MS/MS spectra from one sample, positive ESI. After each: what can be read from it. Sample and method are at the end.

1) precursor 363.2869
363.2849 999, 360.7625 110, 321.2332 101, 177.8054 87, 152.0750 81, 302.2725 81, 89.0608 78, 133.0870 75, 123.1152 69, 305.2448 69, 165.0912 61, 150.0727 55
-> Ion formula C21H40NaO3+; adduct and structure open. Another ion of the same compound would help confirm this. Retention 6.7 min.

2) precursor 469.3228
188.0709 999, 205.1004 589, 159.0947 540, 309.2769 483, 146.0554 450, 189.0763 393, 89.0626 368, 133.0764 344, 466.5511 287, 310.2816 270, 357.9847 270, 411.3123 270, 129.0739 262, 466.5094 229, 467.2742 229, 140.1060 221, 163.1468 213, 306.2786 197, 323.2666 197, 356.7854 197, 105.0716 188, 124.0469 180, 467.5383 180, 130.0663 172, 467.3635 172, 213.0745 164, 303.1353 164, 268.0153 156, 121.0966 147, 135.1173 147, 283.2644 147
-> Mass differences fit C6H10O4 to 323.2666. Fragments with one fitting formula: 135.1173 C10H15+, 130.0663 C9H8N+, 121.0966 C4H13N2O2+. Often a marker: 130.0663 (indole methylene); isomers are possible. Retention 7.5 min.

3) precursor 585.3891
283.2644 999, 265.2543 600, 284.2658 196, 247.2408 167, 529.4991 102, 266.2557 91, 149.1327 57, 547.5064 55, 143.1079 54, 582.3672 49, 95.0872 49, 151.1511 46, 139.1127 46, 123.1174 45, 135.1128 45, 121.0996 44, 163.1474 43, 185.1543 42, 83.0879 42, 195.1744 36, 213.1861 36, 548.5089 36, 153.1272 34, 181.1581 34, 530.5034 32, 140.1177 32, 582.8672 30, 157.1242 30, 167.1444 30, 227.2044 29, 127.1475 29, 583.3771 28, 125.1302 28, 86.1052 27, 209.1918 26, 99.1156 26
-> Fragments with one fitting formula: 149.1327 C11H17+, 143.1079 C8H15O2+. Retention 9.6 min.

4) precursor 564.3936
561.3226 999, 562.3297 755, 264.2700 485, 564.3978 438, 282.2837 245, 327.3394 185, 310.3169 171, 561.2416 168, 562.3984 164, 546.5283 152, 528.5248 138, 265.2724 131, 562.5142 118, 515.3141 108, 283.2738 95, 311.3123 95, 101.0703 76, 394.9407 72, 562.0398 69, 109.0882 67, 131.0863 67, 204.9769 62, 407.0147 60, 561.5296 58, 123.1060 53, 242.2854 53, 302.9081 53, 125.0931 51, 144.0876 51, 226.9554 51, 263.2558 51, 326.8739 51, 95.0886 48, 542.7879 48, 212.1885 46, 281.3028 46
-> Fragments with one fitting formula: 131.0863 C10H11+, 101.0703 C4H9N2O+. Retention 10.1 min.

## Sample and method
Sample origin: Homo sapiens
MS platform: maXis
Study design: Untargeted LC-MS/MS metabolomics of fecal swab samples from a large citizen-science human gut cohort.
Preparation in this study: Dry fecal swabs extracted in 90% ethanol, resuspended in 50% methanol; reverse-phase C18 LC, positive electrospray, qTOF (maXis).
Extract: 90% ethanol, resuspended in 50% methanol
Clinical group: unhealthy (not otherwise specified)
Material: feces
Data set: AmericanGut3K dataset
Tags: Fecal
MassIVE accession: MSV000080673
